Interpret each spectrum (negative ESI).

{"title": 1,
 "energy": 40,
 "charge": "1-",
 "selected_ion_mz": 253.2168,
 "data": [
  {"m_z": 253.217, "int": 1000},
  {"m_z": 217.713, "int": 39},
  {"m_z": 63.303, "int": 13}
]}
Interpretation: Ion formula probably C16H29O2-. A better scan would help confirm this. Retention time: 8.7 min.

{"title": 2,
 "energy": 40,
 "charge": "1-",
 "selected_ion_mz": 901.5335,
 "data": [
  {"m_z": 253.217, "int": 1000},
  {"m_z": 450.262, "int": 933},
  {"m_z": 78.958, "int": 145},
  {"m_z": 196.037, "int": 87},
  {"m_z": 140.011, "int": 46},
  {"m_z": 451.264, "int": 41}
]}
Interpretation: Ion formula probably C42H83N2O14P2-. Likely class: Glycerophospholipids. Retention time: 8.7 min.
Peaks: m/z 78.958 O3P-; m/z 140.011 C2H7NO4P-; m/z 196.037 C5H11NO5P-; m/z 253.217 C16H29O2-

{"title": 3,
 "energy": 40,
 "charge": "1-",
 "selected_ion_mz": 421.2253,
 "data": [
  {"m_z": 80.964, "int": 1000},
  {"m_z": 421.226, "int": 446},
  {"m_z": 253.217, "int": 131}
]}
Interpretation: C20H37O7S-; most likely C20H38O7S as [M-H]-. No structure assigned. Retention time: 8.7 min.
Ranked candidates for C20H38O7S [M-H]-: 0.30 Docusate, CCCCC(CC)COC(=O)CC(C(=O)OCC(CC)CCCC)S(=O)(=O)O; 0.10 2,3-bis(2-ethylhexyl)-2-sulfobutanedioic acid, CCCCC(CC)CC(C(=O)O)C(CC(CC)CCCC)(C(=O)O)S(=O)(=O)O; 0.09 1,4-dioctoxy-1,4-dioxobutane-2-sulfonic acid, CCCCCCCCOC(=O)CC(C(=O)OCCCCCCCC)S(=O)(=O)O; 0.07 1,4-di(octan-2-yloxy)-1,4-dioxobutane-2-sulfonic acid, CCCCCCC(C)OC(=O)CC(C(=O)OC(C)CCCCCC)S(=O)(=O)O; 0.05 1,4-di(octan-3-yloxy)-1,4-dioxobutane-2-sulfonic acid, CCCCCC(CC)OC(=O)CC(C(=O)OC(CC)CCCCC)S(=O)(=O)O; 0.39 other
Peaks: m/z 80.964 HO3S-; m/z 253.217 C16H29O2-; m/z 421.226 C20H37O7S- precursor

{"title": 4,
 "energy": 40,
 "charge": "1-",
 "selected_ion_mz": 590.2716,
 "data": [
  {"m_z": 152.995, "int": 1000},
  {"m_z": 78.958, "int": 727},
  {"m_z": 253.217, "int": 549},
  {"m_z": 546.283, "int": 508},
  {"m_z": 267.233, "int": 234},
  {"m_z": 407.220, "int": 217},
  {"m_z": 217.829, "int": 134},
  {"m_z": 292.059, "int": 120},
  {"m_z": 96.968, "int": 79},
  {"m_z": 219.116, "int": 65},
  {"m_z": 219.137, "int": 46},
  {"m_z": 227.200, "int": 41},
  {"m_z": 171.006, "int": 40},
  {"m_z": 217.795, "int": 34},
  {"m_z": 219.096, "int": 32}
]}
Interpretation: A weak lead: PS 19:0;O, C25H48NO11P, [M+Na-2H]-. Another ion of the same compound would help confirm this. Retention time: 8.9 min.
Peaks: m/z 78.958 O3P-; m/z 96.968 H2O4P-; m/z 219.116 C17H15-; m/z 219.137 C14H19O2-; m/z 227.200 C14H27O2-; m/z 253.217 C16H29O2-; m/z 267.233 C17H31O2-

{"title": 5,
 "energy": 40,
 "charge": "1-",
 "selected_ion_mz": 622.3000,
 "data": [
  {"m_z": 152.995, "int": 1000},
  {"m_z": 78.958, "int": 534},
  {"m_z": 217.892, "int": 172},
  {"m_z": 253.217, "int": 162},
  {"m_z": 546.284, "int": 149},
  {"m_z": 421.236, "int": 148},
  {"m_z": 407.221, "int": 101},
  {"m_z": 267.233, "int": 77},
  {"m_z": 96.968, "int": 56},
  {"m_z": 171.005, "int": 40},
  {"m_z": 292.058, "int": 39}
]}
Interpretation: Probably PS 22:2;O2, C28H50NO12P, as [M-H]-. Retention time: 8.9 min.
Peaks: m/z 78.958 O3P-; m/z 96.968 H2O4P-; m/z 152.995 C3H6O5P-; m/z 171.005 C3H8O6P-; m/z 407.221 C26H31O4-; m/z 546.284 C26H45NO9P- (loss of C2H4O3)

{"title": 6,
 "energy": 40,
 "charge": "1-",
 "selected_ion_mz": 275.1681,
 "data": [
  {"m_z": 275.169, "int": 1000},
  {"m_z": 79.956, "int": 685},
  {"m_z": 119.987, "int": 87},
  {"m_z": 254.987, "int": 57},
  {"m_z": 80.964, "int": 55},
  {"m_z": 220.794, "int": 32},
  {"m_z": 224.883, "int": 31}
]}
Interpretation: Tentatively tetradec-1-ene-1-sulfonic acid, CCCCCCCCCCCCC=CS(=O)(=O)O or a related isomer (C14H28O3S, [M-H]-). Retention time: 8.7 min.
Ranked candidates for C14H28O3S [M-H]-: 0.54 tetradec-1-ene-1-sulfonic acid, CCCCCCCCCCCCC=CS(=O)(=O)O; 0.46 other
Peaks: m/z 80.964 HO3S-; m/z 275.169 C14H27O3S- precursor

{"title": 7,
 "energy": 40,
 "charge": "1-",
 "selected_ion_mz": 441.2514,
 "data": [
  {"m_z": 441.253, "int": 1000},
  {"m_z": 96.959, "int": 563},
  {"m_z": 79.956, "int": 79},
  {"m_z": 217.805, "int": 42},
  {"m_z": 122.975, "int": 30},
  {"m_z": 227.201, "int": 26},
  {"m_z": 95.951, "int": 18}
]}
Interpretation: Tentatively CCCCCCCCCCCCOCCOCCOCCOCCOS(=O)(=O)O or a related isomer (C20H42O8S, [M-H]-). Retention time: 8.8 min.
Ranked candidates for C20H42O8S [M-H]-: 0.58 CCCCCCCCCCCCOCCOCCOCCOCCOS(=O)(=O)O; 0.42 other
Peaks: m/z 96.959 HO4S-; m/z 122.975 C2H3O4S-; m/z 227.201 C14H27O2-; m/z 441.253 C20H41O8S- precursor

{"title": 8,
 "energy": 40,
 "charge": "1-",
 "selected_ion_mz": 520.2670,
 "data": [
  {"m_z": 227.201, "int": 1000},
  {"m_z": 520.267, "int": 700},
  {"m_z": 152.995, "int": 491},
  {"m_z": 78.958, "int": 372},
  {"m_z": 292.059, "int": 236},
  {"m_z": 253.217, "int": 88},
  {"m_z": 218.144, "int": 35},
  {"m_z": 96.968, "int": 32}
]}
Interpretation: Ion formula probably C24H43NO9P-. Another ion of the same compound would help confirm this. Retention time: 8.8 min.
Peaks: m/z 78.958 O3P-; m/z 152.995 C3H6O5P-; m/z 227.201 C14H27O2-; m/z 253.217 C16H29O2-; m/z 292.059 C10H15NO7P-; m/z 520.267 C24H43NO9P- precursor

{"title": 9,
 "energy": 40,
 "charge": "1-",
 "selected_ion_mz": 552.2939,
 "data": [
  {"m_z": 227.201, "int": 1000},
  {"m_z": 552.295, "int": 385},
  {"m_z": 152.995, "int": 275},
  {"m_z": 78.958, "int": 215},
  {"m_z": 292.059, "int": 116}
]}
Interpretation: C25H47NO10P-; most likely C25H48NO10P as [M-H]-. No structure assigned. Retention time: 8.7 min.
Peaks: m/z 78.958 O3P-; m/z 152.995 C3H6O5P-; m/z 227.201 C14H27O2-; m/z 552.295 C25H47NO10P- precursor

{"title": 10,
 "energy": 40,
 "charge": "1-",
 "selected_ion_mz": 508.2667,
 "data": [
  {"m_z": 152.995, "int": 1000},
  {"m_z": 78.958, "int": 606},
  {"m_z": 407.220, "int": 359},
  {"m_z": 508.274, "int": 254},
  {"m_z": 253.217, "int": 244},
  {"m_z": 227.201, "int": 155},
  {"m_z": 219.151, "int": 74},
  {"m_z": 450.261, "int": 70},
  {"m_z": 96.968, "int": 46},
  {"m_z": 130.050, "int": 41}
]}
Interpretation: Probably LPS 17:1, C23H44NO9P, as [M-H]-. Retention time: 8.7 min.
Peaks: m/z 78.958 O3P-; m/z 96.968 H2O4P-; m/z 130.050 C5H8NO3-; m/z 152.995 C3H6O5P-; m/z 227.201 C14H27O2-; m/z 253.217 C16H29O2-; m/z 450.261 C21H41NO7P- (loss of C2H2O2)

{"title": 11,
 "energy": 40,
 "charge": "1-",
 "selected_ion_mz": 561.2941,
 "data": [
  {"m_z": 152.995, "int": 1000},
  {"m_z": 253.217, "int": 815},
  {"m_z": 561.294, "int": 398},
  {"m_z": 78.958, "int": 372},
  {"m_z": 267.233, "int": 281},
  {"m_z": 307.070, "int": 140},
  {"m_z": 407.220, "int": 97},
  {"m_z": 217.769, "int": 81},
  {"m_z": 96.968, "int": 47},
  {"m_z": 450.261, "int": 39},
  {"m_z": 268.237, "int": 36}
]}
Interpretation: C26H46N2O9P-; most likely C26H47N2O9P as [M-H]-. No structure assigned. Retention time: 8.9 min.
Peaks: m/z 78.958 O3P-; m/z 96.968 H2O4P-; m/z 152.995 C3H6O5P-; m/z 253.217 C16H29O2-; m/z 267.233 C17H31O2-; m/z 561.294 C26H46N2O9P- precursor

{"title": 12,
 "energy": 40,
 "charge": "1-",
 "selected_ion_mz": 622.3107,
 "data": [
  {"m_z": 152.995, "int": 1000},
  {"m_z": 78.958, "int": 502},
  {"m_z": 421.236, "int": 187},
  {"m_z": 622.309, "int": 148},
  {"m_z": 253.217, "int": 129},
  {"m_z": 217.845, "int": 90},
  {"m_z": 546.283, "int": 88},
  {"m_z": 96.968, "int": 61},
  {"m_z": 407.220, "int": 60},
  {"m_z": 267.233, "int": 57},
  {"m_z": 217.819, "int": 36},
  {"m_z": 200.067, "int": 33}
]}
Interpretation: C27H49N3O11P-; most likely C27H50N3O11P as [M-H]-. No structure assigned. Retention time: 8.9 min.
Peaks: m/z 78.958 O3P-; m/z 96.968 H2O4P-; m/z 152.995 C3H6O5P-; m/z 253.217 C16H29O2-; m/z 546.283 C26H45NO9P- (loss of CH4N2O2); m/z 622.309 C27H49N3O11P- precursor

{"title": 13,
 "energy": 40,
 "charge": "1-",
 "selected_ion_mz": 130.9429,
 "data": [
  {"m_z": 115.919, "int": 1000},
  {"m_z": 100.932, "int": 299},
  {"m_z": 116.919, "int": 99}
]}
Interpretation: Likely inorganic or metal-containing ion. Retention time: 8.8 min.

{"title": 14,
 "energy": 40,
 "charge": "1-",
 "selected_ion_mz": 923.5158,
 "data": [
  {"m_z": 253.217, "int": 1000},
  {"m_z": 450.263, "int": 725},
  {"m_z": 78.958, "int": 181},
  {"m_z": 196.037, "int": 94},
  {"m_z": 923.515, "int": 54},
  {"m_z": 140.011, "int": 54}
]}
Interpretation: Ion formula probably C42H82N2NaO14P2-. Another ion of the same compound would help confirm this. Retention time: 8.7 min.
Peaks: m/z 78.958 O3P-; m/z 253.217 C16H29O2-; m/z 923.515 C42H82N2NaO14P2- precursor

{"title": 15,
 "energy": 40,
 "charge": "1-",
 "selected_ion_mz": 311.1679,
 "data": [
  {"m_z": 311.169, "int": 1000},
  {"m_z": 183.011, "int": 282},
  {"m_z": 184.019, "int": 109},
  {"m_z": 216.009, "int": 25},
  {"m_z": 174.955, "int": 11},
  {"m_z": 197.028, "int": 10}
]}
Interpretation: Formula candidates: C17H27O3S- (score 0.51, explains 70%). If right, neutral C17H28O3S, [M-H]-. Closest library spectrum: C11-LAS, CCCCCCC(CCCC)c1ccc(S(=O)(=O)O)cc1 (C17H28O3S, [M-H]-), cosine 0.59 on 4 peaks; too weak to name it. Retention time: 8.7 min.

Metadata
Species: Edwardsiella tarda
Mass spectrometer: Agilent 6470A
Treatment: control (no arginine)
Time: 5 h
Medium: M9 minimal medium
Strain: ATCC 15947
Material: Bacterial cells
Sample: chromatography: Normal phase; Agilent ZORBAX Eclipse Plus C18 (100 x 2.1 mm, 3.5 µm)
Project: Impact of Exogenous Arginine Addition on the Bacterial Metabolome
